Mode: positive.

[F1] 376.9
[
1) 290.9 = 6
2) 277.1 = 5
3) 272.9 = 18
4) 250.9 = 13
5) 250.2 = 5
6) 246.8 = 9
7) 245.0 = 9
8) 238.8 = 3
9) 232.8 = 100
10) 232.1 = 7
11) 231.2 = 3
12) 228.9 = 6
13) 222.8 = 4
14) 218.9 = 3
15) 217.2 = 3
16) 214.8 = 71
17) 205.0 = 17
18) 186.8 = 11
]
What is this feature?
Reads as inorganic or metal-containing ion. (p = 0.65). RT 4.4 min.

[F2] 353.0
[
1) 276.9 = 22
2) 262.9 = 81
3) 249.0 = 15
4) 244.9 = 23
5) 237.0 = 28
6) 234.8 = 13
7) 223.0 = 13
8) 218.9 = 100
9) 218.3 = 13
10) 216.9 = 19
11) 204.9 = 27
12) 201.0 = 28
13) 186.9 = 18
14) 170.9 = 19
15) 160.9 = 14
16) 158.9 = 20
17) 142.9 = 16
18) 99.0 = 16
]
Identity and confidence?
Reads as inorganic or metal-containing ion. (p = 0.65). RT 4.4 min.

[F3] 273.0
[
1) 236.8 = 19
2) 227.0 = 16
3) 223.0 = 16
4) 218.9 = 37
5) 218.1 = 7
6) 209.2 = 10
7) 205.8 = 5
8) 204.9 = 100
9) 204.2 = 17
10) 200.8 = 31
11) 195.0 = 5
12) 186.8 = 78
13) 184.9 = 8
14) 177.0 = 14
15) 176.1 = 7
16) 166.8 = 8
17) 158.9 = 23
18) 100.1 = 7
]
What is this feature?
Reads as inorganic or metal-containing ion. (p = 0.65). RT 4.5 min.

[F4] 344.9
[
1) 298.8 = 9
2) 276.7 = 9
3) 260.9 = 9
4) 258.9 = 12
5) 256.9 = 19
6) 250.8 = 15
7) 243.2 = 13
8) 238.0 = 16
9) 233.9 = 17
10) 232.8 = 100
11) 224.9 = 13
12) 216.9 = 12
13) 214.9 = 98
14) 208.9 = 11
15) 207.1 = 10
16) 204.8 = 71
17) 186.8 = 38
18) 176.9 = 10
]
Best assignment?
Reads as inorganic or metal-containing ion. (p = 0.65). RT 4.5 min.

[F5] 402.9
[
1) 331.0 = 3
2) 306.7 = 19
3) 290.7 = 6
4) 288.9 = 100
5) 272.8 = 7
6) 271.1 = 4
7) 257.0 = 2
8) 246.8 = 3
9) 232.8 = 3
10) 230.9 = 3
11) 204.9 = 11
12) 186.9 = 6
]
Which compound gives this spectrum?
Reads as inorganic or metal-containing ion. (p = 0.65). RT 4.5 min.

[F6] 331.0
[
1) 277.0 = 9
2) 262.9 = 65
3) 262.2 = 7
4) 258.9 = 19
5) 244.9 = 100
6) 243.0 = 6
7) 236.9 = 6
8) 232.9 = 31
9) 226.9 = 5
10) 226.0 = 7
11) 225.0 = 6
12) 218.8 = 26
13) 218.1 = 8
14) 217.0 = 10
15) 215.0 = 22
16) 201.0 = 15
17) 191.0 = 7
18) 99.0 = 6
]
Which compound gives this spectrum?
Reads as inorganic or metal-containing ion. (p = 0.65). RT 4.5 min.

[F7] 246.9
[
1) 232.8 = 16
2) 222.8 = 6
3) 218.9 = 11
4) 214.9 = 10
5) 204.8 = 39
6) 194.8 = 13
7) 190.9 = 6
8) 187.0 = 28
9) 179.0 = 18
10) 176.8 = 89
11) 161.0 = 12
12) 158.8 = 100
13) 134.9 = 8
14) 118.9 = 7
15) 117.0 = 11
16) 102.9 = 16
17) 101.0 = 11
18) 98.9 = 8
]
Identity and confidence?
Reads as inorganic or metal-containing ion. (p = 0.65). RT 4.5 min.

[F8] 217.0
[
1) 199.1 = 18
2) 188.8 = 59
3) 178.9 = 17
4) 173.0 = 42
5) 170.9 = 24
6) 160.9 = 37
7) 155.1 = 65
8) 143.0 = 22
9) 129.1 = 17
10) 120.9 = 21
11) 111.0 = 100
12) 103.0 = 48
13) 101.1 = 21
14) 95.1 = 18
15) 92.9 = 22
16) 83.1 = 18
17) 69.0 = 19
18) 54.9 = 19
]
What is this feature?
Reads as inorganic or metal-containing ion. (p = 0.65). RT 4.5 min.

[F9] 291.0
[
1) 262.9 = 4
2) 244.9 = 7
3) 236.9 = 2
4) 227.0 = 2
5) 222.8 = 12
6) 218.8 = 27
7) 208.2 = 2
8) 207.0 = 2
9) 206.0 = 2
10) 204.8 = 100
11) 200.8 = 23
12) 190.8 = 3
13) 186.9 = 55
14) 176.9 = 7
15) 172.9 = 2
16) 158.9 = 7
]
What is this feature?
Reads as inorganic or metal-containing ion. (p = 0.65). RT 4.5 min.

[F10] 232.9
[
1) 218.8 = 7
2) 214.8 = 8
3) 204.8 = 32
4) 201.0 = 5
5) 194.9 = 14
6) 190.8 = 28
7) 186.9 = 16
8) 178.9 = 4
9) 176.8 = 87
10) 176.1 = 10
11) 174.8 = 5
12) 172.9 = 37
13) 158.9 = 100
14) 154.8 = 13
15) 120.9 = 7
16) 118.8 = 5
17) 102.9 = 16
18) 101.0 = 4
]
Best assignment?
Reads as inorganic or metal-containing ion. (p = 0.65). RT 4.5 min.

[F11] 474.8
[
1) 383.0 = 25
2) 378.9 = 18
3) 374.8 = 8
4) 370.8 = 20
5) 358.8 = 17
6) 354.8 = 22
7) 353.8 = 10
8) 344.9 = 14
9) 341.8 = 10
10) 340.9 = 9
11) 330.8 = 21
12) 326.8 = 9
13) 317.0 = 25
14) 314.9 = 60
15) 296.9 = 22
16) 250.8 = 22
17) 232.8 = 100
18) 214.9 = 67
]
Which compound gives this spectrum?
Reads as inorganic or metal-containing ion. (p = 0.65). RT 4.6 min.

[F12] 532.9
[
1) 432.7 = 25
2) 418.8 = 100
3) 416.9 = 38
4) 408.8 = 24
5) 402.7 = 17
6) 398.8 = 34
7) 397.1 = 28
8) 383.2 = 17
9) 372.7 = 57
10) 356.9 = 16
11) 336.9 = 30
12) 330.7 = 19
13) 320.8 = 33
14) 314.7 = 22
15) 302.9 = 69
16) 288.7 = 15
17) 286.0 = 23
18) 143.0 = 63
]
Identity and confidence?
Reads as inorganic or metal-containing ion. (p = 0.65). RT 4.6 min.

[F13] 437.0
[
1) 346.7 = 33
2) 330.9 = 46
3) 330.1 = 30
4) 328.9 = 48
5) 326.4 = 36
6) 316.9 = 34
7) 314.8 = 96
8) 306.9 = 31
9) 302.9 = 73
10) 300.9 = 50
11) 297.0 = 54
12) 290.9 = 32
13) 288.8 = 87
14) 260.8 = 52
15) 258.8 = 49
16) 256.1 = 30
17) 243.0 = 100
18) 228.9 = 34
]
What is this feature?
Reads as inorganic or metal-containing ion. (p = 0.65). RT 4.6 min.

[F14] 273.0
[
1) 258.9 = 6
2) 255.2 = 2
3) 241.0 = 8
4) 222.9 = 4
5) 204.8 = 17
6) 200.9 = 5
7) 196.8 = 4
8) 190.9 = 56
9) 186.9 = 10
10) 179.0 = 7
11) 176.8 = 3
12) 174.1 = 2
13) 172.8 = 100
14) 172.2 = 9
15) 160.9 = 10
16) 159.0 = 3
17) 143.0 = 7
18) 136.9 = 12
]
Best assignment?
Reads as inorganic or metal-containing ion. (p = 0.65). RT 4.6 min.

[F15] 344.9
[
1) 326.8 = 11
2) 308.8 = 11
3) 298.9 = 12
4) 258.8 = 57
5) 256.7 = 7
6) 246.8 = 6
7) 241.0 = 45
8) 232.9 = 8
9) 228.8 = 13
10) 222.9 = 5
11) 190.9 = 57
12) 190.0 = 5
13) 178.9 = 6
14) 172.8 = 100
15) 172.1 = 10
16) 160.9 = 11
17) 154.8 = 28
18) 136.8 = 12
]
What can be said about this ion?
Reads as inorganic or metal-containing ion. (p = 0.65). RT 4.6 min.

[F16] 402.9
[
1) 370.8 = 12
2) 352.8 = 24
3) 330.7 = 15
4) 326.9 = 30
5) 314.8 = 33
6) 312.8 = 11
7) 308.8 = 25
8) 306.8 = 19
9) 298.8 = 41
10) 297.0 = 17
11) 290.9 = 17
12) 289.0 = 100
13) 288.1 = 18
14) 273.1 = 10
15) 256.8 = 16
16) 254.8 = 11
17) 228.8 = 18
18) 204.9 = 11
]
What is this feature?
Reads as inorganic or metal-containing ion. (p = 0.65). RT 4.6 min.

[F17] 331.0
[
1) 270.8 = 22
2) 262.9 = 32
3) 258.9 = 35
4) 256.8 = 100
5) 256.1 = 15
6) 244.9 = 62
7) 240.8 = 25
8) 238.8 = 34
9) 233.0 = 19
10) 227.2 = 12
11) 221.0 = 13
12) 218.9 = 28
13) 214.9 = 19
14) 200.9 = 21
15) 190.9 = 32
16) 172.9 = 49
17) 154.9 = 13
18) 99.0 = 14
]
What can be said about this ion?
Reads as inorganic or metal-containing ion. (p = 0.65). RT 4.6 min.

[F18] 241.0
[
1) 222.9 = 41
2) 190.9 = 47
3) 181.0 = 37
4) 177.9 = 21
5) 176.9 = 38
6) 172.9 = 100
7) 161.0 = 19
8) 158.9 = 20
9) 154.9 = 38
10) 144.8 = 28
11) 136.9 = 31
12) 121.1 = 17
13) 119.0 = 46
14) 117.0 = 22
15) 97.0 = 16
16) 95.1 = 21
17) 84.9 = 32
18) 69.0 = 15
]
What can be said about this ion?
Reads as inorganic or metal-containing ion. (p = 0.65). RT 4.6 min.

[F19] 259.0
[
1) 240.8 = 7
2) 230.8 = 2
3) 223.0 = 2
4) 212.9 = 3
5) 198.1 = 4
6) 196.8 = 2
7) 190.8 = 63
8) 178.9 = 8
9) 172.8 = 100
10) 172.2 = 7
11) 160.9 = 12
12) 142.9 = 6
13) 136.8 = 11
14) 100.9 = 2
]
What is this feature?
Reads as inorganic or metal-containing ion. (p = 0.65). RT 4.6 min.

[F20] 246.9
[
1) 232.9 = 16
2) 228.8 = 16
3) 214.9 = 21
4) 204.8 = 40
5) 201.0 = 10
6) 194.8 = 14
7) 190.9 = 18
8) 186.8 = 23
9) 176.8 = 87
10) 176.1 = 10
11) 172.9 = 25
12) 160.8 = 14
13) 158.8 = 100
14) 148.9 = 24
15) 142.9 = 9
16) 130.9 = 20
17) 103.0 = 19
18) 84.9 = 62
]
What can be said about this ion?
Reads as inorganic or metal-containing ion. (p = 0.65). RT 4.6 min.

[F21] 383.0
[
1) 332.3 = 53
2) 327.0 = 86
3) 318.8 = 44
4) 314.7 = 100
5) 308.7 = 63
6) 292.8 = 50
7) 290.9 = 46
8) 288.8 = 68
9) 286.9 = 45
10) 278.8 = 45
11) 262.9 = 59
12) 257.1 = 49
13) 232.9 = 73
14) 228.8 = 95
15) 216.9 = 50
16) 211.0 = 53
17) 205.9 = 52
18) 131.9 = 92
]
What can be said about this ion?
Reads as inorganic or metal-containing ion. (p = 0.65). RT 4.6 min.

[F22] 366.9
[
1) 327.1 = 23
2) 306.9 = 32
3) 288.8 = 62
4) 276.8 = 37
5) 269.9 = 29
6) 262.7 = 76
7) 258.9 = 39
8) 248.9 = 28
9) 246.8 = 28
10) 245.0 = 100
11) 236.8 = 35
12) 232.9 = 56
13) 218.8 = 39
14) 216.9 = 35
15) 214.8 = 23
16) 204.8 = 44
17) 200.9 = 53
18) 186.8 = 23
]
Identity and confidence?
Reads as inorganic or metal-containing ion. (p = 0.65). RT 4.6 min.

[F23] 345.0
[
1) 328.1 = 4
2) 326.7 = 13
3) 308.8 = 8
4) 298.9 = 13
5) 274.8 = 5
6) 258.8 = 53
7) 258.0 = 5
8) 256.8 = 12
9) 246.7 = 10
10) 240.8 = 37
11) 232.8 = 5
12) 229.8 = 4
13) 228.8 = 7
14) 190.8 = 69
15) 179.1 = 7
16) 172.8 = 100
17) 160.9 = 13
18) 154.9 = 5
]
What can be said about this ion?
Reads as inorganic or metal-containing ion. (p = 0.65). RT 4.6 min.

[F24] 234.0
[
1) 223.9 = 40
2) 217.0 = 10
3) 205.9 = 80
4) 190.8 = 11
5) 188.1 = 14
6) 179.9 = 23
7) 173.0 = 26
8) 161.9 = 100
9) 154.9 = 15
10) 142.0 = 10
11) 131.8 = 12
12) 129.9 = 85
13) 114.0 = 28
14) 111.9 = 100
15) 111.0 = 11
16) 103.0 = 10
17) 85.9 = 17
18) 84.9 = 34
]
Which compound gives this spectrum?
Reads as inorganic or metal-containing ion. (p = 0.65). RT 4.6 min.

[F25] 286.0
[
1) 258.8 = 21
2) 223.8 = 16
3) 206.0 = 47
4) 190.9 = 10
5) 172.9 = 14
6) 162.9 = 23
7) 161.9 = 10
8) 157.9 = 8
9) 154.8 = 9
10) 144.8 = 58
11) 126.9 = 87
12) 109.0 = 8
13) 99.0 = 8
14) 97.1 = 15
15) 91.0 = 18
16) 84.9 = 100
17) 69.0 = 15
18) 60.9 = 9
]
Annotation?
Reads as inorganic or metal-containing ion. (p = 0.65). RT 4.6 min.

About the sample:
Source given for the study: grassland soil
Acquired on: Orbitrap Fusion
Study design: Water extract of grassland soil from a prairie biological station was analysed by LC-MS as a tutorial dataset.
Preparation in this study: Soil extracted with water; analysed by LC-MS on an Orbitrap Fusion.
Method: Orbitrap Fusion
Extract: water
Material: soil
Setting: prairie grassland
Study: Konza Prairie soil LCMS analysis
Keywords: soil, metals, grassland
Accession: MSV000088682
